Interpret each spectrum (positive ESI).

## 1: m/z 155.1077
S >40%: 109.1005 [C8H13+ loss of CH2O2] 155.1070 [C9H15O2+ precursor]. M 10-40%: 83.0862 [C6H11+ loss of C3H4O2] 93.0705 [C7H9+ loss of C2H6O2] 94.9481 95.0489 [C6H7O+ loss of C3H8O] 95.0869 [C7H11+ loss of C2H4O2] 101.0608 [C5H9O2+ loss of C4H6] 109.0684 110.1037 112.9625 113.9737 119.0847 [C9H11+ loss of 2 H2O] 136.0473 136.1308 137.0949 [C9H13O+ loss of H2O] 143.0410. W <10%: 98.0889 105.0357 112.0136.
-> Best ion formula, uncertain: C9H15O2+. Confidence 0.90. Retention time: 263 s.
Ranked candidates for C9H14O2 [M+H]+: Boschnialactone, CC1CCC2CC(=O)OCC12 0.06 | 5-methyl-2-oxabicyclo[4.2.1]nonan-3-one, CC1CC(=O)OC2CCC1C2 0.04 | 9-methyl-2-oxabicyclo[4.2.1]nonan-3-one, CC1C2CCC(=O)OC1CC2 0.03 | something else 0.87

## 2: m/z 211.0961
S >40%: 149.0604 [C9H9O2+ loss of C2H6O2]. M 10-40%: 81.0706 [C6H9+] 105.0339 [C7H5O+]. W <10%: 79.0533 [C6H7+] 82.0762 125.9837 150.0979 153.0646 163.1405 169.0877 179.0865 187.0813 188.0615 188.0942 190.1010 192.0963 193.1421 200.0863 201.0908 202.0993 203.0898 208.0658.
-> Best ion formula, uncertain: C11H15O4+. Confidence 0.57. Retention time: 264 s.
Ranked candidates for C11H14O4 [M+H]+: 2-(2-Hydroxyethoxy)ethyl benzoate, O=C(OCCOCCO)c1ccccc1 0.50 | something else 0.50

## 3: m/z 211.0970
S >40%: 149.0605 [C9H9O2+ loss of C2H6O2]. M 10-40%: 105.0346 [C7H5O+] 125.9860 141.0979 149.1325 151.1008 153.0908 [C9H13O2+ loss of C2H2O2] 201.1001. W <10%: 89.0600 [C4H9O2+] 95.0858 [C7H11+] 123.1171 [C9H15+ loss of C2O4] 127.0774 148.0516 150.0659 154.0897 168.0760 178.0612 189.0801 193.1224 195.0536 200.1034 209.0894.
-> Likely formula C11H14O4 ([M+H]+, ion C11H15O4+). Confidence 0.70. Retention time: 267 s.
Ranked candidates for C11H14O4 [M+H]+: 2-(2-Hydroxyethoxy)ethyl benzoate, O=C(OCCOCCO)c1ccccc1 0.29 | something else 0.71

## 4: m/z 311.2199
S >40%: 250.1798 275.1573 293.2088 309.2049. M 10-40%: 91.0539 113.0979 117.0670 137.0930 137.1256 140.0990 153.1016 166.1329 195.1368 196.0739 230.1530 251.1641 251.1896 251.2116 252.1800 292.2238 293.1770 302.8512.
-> Composition C18H31O4+; not identified further. A better scan would help confirm this. Retention time: 270 s.

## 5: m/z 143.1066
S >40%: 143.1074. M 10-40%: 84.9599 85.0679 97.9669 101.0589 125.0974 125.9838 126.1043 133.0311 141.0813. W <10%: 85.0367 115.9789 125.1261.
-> Likely formula C8H14O2 ([M+H]+, ion C8H15O2+). Retention time: 270 s.

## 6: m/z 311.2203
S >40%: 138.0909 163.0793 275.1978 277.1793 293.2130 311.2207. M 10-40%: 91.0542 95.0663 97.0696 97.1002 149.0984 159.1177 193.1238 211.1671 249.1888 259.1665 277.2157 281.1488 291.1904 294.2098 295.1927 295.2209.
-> Best ion formula, uncertain: C18H31O4+. A better scan would help confirm this. Some main peaks are unassigned, so the spectrum may be mixed. Retention time: 277 s.

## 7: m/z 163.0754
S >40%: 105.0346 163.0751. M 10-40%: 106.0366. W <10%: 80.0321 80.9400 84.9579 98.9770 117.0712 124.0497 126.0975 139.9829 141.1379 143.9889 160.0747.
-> Composition C10H11O2+; not identified further. Possibly formed in the source. Retention time: 279 s.

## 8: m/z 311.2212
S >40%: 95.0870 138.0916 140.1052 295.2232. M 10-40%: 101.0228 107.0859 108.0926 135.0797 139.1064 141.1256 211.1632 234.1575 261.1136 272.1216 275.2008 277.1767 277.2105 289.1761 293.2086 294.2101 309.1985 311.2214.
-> Best ion formula, uncertain: C18H31O4+. A better scan would help confirm this. Some main peaks are unassigned, so the spectrum may be mixed. Retention time: 280 s.

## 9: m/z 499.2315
S >40%: 261.1096 [C13H18NaO4+]. M 10-40%: 201.1273 [C14H17O+] 262.1158 497.1962. W <10%: 107.0492 [C7H7O+] 180.1444 190.1367 191.1112 208.1445 210.2091 259.0894 263.1169 263.1409 270.2064 312.1562 344.1482 347.0628 381.1909 387.1410 461.2903 463.3101 497.3222.
-> Best ion formula, uncertain: C26H36NaO8+. A better scan would help confirm this. Confidence 0.67. Retention time: 281 s.

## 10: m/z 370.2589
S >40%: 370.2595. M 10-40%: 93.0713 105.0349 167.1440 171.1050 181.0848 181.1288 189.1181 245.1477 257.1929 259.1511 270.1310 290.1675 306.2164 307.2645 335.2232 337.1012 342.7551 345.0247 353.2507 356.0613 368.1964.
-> Best ion formula, uncertain: C20H36NO5+. A better scan would help confirm this. Retention time: 284 s.

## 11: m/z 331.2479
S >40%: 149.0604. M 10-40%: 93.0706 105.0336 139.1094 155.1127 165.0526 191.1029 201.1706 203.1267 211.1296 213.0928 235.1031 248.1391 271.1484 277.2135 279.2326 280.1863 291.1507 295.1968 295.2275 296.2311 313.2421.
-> Best ion formula, uncertain: C18H35O5+. Retention time: 287 s.

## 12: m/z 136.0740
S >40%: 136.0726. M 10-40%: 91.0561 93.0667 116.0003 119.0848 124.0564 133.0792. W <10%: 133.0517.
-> Best ion formula, uncertain: C6H11NNaO+. A better scan would help confirm this. Retention time: 288 s.

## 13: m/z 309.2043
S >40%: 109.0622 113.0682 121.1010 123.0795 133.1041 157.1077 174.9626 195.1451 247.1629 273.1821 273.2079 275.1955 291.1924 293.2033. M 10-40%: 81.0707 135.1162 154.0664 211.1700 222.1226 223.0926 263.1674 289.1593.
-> Best ion formula, uncertain: C18H29O4+. A better scan would help confirm this. Some main peaks are unassigned, so the spectrum may be mixed. Retention time: 291 s.

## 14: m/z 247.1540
S >40%: 89.0231 [C3H5O3+] 145.0857 [C7H13O3+]. M 10-40%: 146.0903 237.0903. W <10%: 85.0642 [C5H9O+] 99.0099 101.0623 114.0895 135.0289 [C4H7O5+] 143.9889 144.8203 148.0877 156.1149 160.9840 163.0312 163.0951 [C7H15O4+ loss of C5H8O] 166.0610 172.0959 186.1116 201.1507 215.0912 217.0727.
-> Composition C12H23O5+; not identified further. A better scan would help confirm this. Confidence 0.93. Retention time: 292 s.
Ranked candidates for C12H22O5 [M+H]+: butyl 2-(2-butoxy-2-oxoethoxy)acetate, CCCCOC(=O)COCC(=O)OCCCC 0.24 | dibutyl (s)-malate, CCCCOC(=O)CC(O)C(=O)OCCCC 0.10 | something else 0.66

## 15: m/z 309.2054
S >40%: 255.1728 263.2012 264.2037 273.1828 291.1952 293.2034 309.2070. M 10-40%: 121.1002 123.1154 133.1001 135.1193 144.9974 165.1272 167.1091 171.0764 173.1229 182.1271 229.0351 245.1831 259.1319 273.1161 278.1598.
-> Best ion formula, uncertain: C18H29O4+. Some main peaks are unassigned, so the spectrum may be mixed. Retention time: 292 s.

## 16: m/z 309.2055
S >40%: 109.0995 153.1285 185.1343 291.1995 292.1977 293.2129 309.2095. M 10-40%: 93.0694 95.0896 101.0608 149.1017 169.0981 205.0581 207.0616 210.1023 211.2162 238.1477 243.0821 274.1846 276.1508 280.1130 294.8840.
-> Best ion formula, uncertain: C18H29O4+. A better scan would help confirm this. Some main peaks are unassigned, so the spectrum may be mixed. Retention time: 293 s.

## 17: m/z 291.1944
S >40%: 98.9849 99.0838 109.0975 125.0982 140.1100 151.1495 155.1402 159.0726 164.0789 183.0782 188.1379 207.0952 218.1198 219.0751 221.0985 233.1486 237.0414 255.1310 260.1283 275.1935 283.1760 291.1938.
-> Best ion formula, uncertain: C18H27O3+. A better scan would help confirm this. Some main peaks are unassigned, so the spectrum may be mixed. Retention time: 294 s.

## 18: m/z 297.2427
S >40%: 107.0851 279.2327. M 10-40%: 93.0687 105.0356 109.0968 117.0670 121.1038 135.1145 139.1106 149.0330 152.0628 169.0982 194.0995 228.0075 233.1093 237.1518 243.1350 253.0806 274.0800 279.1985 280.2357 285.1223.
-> Composition C18H33O3+; not identified further. Some main peaks are unassigned, so the spectrum may be mixed. Retention time: 296 s.

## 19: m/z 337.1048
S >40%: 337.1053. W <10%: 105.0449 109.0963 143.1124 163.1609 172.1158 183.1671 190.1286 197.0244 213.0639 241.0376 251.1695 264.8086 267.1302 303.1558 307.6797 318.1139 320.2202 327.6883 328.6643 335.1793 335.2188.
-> Best ion formula, uncertain: C18H18NaO5+. This ion alone may not settle the call. Retention time: 297 s.

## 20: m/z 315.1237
S >40%: 149.0597 [C9H9O2+]. M 10-40%: 105.0332 [C7H5O+] 150.0639 279.2003. W <10%: 95.0848 [C7H11+] 101.0629 110.1029 111.0814 [C7H11O+] 123.1193 128.1105 133.1058 138.0631 150.1077 195.1368 217.0817 236.1211 237.1426 238.2185 261.2199 277.2201 284.1415 299.2739.
-> [M+H]+ of C18H18O5; best candidate, uncertain: Diethylene glycol dibenzoate, O=C(OCCOCCOC(=O)c1ccccc1)c1ccccc1. Confidence 0.54. Retention time: 298 s.
Ranked candidates for C18H18O5 [M+H]+: Diethylene glycol dibenzoate, O=C(OCCOCCOC(=O)c1ccccc1)c1ccccc1 0.54 | something else 0.46

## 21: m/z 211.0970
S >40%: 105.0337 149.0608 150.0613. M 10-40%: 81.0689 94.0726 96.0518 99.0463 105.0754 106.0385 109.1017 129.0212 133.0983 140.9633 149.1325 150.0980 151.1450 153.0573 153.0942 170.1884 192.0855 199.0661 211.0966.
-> Best ion formula, uncertain: C11H15O4+. Some main peaks are unassigned, so the spectrum may be mixed. Retention time: 298 s.

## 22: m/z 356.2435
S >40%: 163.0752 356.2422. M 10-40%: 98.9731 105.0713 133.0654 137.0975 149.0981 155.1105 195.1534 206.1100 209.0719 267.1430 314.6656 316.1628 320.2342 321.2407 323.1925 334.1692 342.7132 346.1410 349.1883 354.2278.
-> Best ion formula, uncertain: C19H34NO5+. Some main peaks are unassigned, so the spectrum may be mixed. Retention time: 301 s.

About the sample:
Sample origin: Homo sapiens
Mass spectrometer: maXis (Bruker Daltonics maXis series)
Preparation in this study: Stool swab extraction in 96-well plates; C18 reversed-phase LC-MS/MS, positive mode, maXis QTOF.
Material: human stool
Study: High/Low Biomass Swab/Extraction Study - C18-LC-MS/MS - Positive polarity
Tags: HighBiomass, LowBiomass
